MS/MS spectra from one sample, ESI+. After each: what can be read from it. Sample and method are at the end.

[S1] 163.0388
VERY STRONG, >60%	163.041 / 135.044
MEDIUM, 5-25%	153.055 / 111.044
WEAK, <5%	125.060 / 135.080 / 120.020 / 105.033 / 107.012 / 107.085 / 79.054 / 121.028 / 121.101 / 145.101 / 95.049 / 138.031 / 121.064 / 125.023 / 109.065 / 93.069 / 65.038 / 119.012
ID: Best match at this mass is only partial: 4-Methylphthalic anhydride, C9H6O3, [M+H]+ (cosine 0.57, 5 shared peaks). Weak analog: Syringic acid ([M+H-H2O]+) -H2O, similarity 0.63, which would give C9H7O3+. Ranked ion formulas (unconfirmed): C9H7O3+ (62% of fragment height). Precursor loses CO to 135.044. Eluted at 12.8 min.

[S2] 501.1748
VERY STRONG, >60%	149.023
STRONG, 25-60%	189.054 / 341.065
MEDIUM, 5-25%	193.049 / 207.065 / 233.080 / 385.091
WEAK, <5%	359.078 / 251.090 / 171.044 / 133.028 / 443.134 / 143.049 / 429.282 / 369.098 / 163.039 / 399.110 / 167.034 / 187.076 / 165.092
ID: C26H29O10+; most likely C26H28O10 as [M+H]+. No structure assigned. Eluted at 16.2 min.

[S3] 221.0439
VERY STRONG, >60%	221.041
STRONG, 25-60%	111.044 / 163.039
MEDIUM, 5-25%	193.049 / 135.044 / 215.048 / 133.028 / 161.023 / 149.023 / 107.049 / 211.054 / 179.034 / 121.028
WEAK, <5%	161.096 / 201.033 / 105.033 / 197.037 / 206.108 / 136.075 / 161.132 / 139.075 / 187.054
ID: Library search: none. Ranked ion formulas (unconfirmed): C11H9O5+ (65% of fragment height). Precursor loses CO to 193.049, C2H2O to 179.034, C2H4O2 to 161.023, C3H2O3 to 135.044. By mass alone: 111.044 C6H7O2+, 107.049 C7H7O+. Eluted at 16.4 min.

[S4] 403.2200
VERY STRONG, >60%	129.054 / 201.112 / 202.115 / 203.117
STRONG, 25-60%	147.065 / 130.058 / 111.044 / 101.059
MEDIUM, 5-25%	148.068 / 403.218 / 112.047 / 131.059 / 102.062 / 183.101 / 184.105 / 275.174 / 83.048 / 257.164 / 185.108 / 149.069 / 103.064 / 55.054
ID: Reads as magnesium adduct ion (MgC16H35N4O4S+). Eluted at 16.6 min.

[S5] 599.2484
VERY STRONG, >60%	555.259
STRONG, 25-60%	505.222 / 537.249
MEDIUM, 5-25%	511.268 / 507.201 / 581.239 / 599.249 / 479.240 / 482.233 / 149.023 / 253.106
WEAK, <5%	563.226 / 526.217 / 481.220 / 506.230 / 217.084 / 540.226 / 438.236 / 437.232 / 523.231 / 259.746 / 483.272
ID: Fragment formulas: 555.259 C32H35N4O5+, 537.249 C32H33N4O4+, 511.268 C31H35N4O3+. C33H35N4O7+; most likely C33H34N4O7 as [M+H]+. No structure assigned. Class: Tetrapyrroles and derivatives. Eluted at 17.0 min.

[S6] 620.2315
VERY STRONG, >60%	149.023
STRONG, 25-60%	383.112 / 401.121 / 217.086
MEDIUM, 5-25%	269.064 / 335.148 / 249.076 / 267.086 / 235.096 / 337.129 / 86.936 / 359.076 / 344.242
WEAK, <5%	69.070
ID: Assigned ions: 401.121 C21H21O8+, 383.112 C21H19O7+, 335.148 C18H23O6+, 269.064 C12H13O7+, 217.086 C13H13O3+, 149.023 C8H5O3+. C30H38NO13+; most likely C30H34O13 as [M+NH4]+. No structure assigned. Eluted at 17.3 min.

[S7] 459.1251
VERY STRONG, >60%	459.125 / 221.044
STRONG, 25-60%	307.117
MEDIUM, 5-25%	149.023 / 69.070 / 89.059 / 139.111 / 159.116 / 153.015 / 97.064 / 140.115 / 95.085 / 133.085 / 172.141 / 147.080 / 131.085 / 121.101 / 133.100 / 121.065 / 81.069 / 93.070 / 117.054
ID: C21H24NaO10+; most likely C21H24O10 as [M+Na]+. No structure assigned. Eluted at 17.3 min.
Structure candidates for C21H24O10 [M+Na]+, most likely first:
- Phloridzin, O=C(CCc1ccc(O)cc1)c1c(O)cc(O)cc1OC1OC(CO)C(O)C(O)C1O: 0.18
- Trilobatin, O=C(CCc1ccc(O)cc1)c1c(O)cc(OC2OC(CO)C(O)C(O)C2O)cc1O: 0.05
- not listed: 0.77

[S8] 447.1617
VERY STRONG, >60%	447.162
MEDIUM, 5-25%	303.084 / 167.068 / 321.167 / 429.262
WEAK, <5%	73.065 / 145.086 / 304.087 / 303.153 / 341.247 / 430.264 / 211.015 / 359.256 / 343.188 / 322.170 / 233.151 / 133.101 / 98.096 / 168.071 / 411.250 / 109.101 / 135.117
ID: Best ion formula, uncertain: C21H28NaO9+. Eluted at 18.1 min.

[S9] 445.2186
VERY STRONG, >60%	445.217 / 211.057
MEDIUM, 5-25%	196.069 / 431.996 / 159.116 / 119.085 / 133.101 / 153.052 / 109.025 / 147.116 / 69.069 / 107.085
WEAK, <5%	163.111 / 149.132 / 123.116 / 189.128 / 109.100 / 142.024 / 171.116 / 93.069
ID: C23H34NaO7+; most likely C23H34O7 as [M+Na]+. No structure assigned. Eluted at 19.7 min.

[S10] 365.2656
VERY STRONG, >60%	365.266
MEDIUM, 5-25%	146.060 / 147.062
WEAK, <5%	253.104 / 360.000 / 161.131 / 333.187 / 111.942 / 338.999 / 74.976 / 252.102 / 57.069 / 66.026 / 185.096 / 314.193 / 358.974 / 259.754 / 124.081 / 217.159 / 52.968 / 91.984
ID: The ion is C20H38NaO4+. Another ion of the same compound would help confirm this. Eluted at 20.5 min.

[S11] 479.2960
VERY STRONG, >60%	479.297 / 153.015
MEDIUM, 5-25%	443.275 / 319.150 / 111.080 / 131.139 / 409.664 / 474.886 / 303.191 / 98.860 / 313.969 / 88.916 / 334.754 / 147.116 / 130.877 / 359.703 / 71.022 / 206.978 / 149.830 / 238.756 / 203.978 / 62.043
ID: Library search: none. Formula: undetermined. Precursor loses 2 H2O to 443.275. By mass alone: 111.080 C7H11O+. Eluted at 21.7 min.

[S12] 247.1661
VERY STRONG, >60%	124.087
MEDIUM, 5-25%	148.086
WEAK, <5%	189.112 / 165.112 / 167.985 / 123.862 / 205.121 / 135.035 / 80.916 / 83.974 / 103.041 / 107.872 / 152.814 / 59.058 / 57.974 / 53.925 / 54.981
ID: Best ion formula, uncertain: C12H19N6+. The call may need more than this one scan. Eluted at 24.1 min.

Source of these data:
Source given for the study: environmental samples
Mass spectrometer: Q Exactive
Preparation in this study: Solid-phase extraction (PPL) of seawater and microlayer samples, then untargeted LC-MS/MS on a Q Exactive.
Setting: seaspray mesocosm
Extract: solid-phase extraction (PPL)
Material: dissolved organic matter
Dataset: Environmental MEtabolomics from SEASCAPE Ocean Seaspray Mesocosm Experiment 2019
